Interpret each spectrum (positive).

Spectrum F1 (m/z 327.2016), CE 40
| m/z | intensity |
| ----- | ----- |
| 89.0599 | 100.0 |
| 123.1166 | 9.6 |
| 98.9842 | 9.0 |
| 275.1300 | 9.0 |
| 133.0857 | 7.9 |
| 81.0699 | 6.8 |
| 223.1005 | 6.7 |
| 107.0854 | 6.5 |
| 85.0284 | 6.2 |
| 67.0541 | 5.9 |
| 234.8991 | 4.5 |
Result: [M+H]+ of C14H30O8; best candidate, uncertain: heptaethylene glycol, OCCOCCOCCOCCOCCOCCOCCO.
Peaks: 133.0857 C6H13O3+; 123.1166 C9H15+; 107.0854 C8H11+; 89.0599 C4H9O2+; 85.0284 C4H5O2+; 81.0699 C6H9+; 67.0541 C5H7+
Structure candidates for C14H30O8 [M+H]+, most likely first: heptaethylene glycol, OCCOCCOCCOCCOCCOCCOCCO: 0.69; none of these: 0.31

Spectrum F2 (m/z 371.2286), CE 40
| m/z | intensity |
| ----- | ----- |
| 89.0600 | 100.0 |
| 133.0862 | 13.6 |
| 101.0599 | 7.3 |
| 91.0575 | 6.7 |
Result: [M+H]+ of C16H34O9, probably Octaethylene glycol, OCCOCCOCCOCCOCCOCCOCCOCCO.
Peaks: 133.0862 C6H13O3+ from *CCOCCOCCO; 101.0599 C5H9O2+; 89.0600 C4H9O2+ from *CCOCCO
Structure candidates for C16H34O9 [M+H]+, most likely first: Octaethylene glycol, OCCOCCOCCOCCOCCOCCOCCOCCO: 0.77; none of these: 0.23

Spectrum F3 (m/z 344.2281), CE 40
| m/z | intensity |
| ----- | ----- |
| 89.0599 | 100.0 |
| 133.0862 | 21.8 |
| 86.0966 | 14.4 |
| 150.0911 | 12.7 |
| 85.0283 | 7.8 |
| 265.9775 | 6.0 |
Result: [M+NH4]+ of C14H30O8, probably heptaethylene glycol, OCCOCCOCCOCCOCCOCCOCCO.
Peaks: 150.0911 C9H12NO+; 133.0862 C6H13O3+ from *CCOCCOCCO; 89.0599 C4H9O2+ from *CCOCCO; 85.0283 C4H5O2+
Structure candidates for C14H30O8 [M+NH4]+, most likely first: heptaethylene glycol, OCCOCCOCCOCCOCCOCCOCCO: 0.87; none of these: 0.13

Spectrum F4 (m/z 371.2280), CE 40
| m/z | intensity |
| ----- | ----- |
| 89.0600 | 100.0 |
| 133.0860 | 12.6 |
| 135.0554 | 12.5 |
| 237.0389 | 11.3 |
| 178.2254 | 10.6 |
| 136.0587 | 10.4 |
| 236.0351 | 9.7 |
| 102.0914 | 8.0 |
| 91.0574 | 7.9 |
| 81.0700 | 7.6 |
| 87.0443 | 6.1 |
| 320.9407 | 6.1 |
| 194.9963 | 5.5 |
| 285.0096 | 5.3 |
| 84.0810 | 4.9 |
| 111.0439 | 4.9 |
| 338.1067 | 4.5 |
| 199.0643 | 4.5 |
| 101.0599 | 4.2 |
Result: Tentative composition C16H35O9+.
Peaks: 133.0860 C6H13O3+; 111.0439 C6H7O2+; 101.0599 C5H9O2+; 89.0600 C4H9O2+; 87.0443 C4H7O2+; 81.0700 C6H9+

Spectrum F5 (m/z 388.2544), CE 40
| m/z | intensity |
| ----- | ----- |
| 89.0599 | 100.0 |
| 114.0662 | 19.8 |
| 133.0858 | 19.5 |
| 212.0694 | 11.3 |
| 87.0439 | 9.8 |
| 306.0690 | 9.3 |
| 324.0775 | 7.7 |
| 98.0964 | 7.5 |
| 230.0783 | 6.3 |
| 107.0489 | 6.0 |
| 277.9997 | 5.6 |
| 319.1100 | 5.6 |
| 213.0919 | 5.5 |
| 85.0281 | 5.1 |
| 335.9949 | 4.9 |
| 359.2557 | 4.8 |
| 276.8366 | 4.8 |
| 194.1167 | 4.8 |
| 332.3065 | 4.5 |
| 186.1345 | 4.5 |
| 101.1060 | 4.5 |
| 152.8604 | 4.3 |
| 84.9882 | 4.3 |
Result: [M+NH4]+ of C16H34O9, probably Octaethylene glycol, OCCOCCOCCOCCOCCOCCOCCOCCO.
Peaks: 133.0858 C6H13O3+ from *CCOCCOCCO; 107.0489 C7H7O+; 89.0599 C4H9O2+ from *CCOCCO; 87.0439 C4H7O2+; 85.0281 C4H5O2+
Structure candidates for C16H34O9 [M+NH4]+, most likely first: Octaethylene glycol, OCCOCCOCCOCCOCCOCCOCCOCCO: 0.83; none of these: 0.17

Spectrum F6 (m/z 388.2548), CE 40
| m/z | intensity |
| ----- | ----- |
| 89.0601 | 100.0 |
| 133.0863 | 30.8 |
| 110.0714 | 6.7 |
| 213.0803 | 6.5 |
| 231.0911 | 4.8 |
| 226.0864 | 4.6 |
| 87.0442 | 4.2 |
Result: [M+NH4]+ of C16H34O9, probably Octaethylene glycol, OCCOCCOCCOCCOCCOCCOCCOCCO.
Peaks: 133.0863 C6H13O3+ from *CCOCCOCCO; 89.0601 C4H9O2+ from *CCOCCO; 87.0442 C4H7O2+
Structure candidates for C16H34O9 [M+NH4]+, most likely first: Octaethylene glycol, OCCOCCOCCOCCOCCOCCOCCOCCO: 0.85; none of these: 0.15

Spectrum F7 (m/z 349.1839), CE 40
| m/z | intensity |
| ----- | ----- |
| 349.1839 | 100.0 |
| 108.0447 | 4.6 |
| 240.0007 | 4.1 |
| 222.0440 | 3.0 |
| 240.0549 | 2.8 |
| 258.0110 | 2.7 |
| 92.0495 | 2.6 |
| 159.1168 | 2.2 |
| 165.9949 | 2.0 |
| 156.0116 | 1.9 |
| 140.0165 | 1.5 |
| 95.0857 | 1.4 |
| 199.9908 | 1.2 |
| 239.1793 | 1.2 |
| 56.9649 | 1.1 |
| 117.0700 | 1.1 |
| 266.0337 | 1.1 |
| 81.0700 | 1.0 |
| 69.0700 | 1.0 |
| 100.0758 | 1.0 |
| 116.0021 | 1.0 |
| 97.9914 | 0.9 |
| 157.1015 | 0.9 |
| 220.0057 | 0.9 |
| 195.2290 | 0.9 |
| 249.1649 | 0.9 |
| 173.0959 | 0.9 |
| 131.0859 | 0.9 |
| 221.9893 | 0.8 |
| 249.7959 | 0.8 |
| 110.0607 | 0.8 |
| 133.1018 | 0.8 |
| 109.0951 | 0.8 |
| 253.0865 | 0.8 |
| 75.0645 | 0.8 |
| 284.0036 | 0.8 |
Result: Ion formula C14H30NaO8+; adduct and structure open. Another ion of the same compound would help confirm this.

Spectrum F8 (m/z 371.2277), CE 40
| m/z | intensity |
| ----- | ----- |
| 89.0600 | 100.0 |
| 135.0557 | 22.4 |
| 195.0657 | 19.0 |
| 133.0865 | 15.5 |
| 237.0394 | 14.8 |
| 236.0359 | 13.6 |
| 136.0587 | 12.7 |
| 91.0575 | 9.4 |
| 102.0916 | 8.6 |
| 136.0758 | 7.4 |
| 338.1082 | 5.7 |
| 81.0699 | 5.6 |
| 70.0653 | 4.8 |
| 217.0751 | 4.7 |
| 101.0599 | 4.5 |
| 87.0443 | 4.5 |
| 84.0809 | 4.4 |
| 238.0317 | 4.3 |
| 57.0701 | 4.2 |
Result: Likely Octaethylene glycol, OCCOCCOCCOCCOCCOCCOCCOCCO or a close isomer (C16H34O9, [M+H]+).
Peaks: 195.0657 C10H11O4+; 133.0865 C6H13O3+; 101.0599 C5H9O2+; 89.0600 C4H9O2+; 87.0443 C4H7O2+; 81.0699 C6H9+; 57.0701 C4H9+
Structure candidates for C16H34O9 [M+H]+, most likely first: Octaethylene glycol, OCCOCCOCCOCCOCCOCCOCCOCCO: 0.48; none of these: 0.52

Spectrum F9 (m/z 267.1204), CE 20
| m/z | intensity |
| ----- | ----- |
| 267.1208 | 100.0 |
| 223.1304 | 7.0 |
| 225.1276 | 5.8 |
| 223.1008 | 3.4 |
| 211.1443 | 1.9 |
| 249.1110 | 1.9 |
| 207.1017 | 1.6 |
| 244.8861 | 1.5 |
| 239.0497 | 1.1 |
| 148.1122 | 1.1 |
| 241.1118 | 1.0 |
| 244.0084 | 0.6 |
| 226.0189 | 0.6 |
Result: Mass differences fit H2O to 249.1110, CO2 to 223.1304. Fragments with one fitting formula: 148.1122 C10H14N+.

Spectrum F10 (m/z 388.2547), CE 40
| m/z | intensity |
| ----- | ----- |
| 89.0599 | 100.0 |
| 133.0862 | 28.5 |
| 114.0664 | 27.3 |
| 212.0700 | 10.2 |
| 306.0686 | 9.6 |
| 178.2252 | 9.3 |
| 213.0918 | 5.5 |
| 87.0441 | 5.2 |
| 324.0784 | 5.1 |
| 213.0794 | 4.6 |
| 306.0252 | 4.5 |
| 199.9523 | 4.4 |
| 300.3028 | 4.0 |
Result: [M+NH4]+ of C16H34O9, probably Octaethylene glycol, OCCOCCOCCOCCOCCOCCOCCOCCO.
Peaks: 133.0862 C6H13O3+ from *CCOCCOCCO; 89.0599 C4H9O2+ from *CCOCCO; 87.0441 C4H7O2+
Structure candidates for C16H34O9 [M+NH4]+, most likely first: Octaethylene glycol, OCCOCCOCCOCCOCCOCCOCCOCCO: 0.83; none of these: 0.17

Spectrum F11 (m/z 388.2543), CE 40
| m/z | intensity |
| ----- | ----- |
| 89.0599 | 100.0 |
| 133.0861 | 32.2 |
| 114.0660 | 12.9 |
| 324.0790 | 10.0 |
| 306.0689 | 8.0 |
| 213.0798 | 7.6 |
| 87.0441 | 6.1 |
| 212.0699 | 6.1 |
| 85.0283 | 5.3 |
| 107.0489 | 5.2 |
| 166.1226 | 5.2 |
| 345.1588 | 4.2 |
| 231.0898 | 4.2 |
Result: [M+NH4]+ of C16H34O9, probably Octaethylene glycol, OCCOCCOCCOCCOCCOCCOCCOCCO.
Peaks: 166.1226 C10H16NO+; 133.0861 C6H13O3+ from *CCOCCOCCO; 107.0489 C7H7O+; 89.0599 C4H9O2+ from *CCOCCO; 87.0441 C4H7O2+; 85.0283 C4H5O2+
Structure candidates for C16H34O9 [M+NH4]+, most likely first: Octaethylene glycol, OCCOCCOCCOCCOCCOCCOCCOCCO: 0.85; none of these: 0.15

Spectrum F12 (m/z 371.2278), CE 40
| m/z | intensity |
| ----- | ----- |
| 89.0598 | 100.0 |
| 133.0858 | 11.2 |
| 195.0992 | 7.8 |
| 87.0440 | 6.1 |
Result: [M+H]+ of C16H34O9, probably Octaethylene glycol, OCCOCCOCCOCCOCCOCCOCCOCCO. Class: Organooxygen compounds.
Peaks: 133.0858 C6H13O3+ from *CCOCCOCCO; 89.0598 C4H9O2+ from *CCOCCO; 87.0440 C4H7O2+
Structure candidates for C16H34O9 [M+H]+, most likely first: Octaethylene glycol, OCCOCCOCCOCCOCCOCCOCCOCCO: 0.77; none of these: 0.23

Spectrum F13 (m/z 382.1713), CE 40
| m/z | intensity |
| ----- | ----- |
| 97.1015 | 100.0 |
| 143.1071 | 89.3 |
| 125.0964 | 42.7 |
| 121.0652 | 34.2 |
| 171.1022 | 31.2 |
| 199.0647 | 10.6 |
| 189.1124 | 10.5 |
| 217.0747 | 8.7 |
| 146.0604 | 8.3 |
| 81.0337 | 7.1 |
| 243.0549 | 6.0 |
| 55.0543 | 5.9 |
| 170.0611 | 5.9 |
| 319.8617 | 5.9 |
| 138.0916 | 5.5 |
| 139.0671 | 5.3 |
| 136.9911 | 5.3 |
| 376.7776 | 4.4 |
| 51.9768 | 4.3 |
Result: Likely formula C15H24O10 ([M+NH4]+, ion C15H28NO10+).
Peaks: 189.1124 C9H17O4+; 171.1022 C9H15O3+; 170.0611 C11H8NO+; 143.1071 C8H15O2+; 125.0964 C8H13O+; 121.0652 C8H9O+; 97.1015 C7H13+; 81.0337 C5H5O+; 55.0543 C4H7+

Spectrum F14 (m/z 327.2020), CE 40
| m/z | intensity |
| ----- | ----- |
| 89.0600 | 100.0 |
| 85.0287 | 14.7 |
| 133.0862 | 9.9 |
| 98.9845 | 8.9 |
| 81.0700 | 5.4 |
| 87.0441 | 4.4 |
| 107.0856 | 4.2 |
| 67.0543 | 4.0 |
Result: [M+H]+ of C14H30O8; best candidate, uncertain: heptaethylene glycol, OCCOCCOCCOCCOCCOCCOCCO. Class: Organooxygen compounds.
Peaks: 133.0862 C6H13O3+; 107.0856 C8H11+; 89.0600 C4H9O2+; 87.0441 C4H7O2+; 85.0287 C4H5O2+; 81.0700 C6H9+; 67.0543 C5H7+
Structure candidates for C14H30O8 [M+H]+, most likely first: heptaethylene glycol, OCCOCCOCCOCCOCCOCCOCCO: 0.69; none of these: 0.31

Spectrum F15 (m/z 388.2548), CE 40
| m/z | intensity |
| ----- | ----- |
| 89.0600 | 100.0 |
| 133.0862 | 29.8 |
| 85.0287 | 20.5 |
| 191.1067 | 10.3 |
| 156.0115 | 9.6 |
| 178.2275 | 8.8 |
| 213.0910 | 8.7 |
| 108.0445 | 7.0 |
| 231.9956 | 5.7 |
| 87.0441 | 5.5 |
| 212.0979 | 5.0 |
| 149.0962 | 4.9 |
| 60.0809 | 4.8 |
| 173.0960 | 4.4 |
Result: [M+NH4]+ of C16H34O9, probably Octaethylene glycol, OCCOCCOCCOCCOCCOCCOCCOCCO.
Peaks: 191.1067 C12H15O2+; 173.0960 C12H13O+; 149.0962 C10H13O+; 133.0862 C6H13O3+ from *CCOCCOCCO; 89.0600 C4H9O2+ from *CCOCCO; 87.0441 C4H7O2+; 85.0287 C4H5O2+
Structure candidates for C16H34O9 [M+NH4]+, most likely first: Octaethylene glycol, OCCOCCOCCOCCOCCOCCOCCOCCO: 0.83; none of these: 0.17

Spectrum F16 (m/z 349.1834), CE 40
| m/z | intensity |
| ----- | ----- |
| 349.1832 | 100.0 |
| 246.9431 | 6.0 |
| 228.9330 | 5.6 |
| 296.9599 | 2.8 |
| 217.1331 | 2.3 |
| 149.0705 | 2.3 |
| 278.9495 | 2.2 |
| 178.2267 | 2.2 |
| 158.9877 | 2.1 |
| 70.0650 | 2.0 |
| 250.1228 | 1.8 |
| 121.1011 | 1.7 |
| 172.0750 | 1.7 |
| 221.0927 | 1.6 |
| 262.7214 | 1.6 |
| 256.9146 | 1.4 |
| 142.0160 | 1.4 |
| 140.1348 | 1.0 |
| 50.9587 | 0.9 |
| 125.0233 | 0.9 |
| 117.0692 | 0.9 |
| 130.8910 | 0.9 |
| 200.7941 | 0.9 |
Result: Fragments with one fitting formula: 125.0233 C6H5O3+, 121.1011 C9H13+, 70.0650 C4H8N+. Possible markers: 70.0650 (proline immonium).

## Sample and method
Species named by the depositors: Homo sapiens
Study: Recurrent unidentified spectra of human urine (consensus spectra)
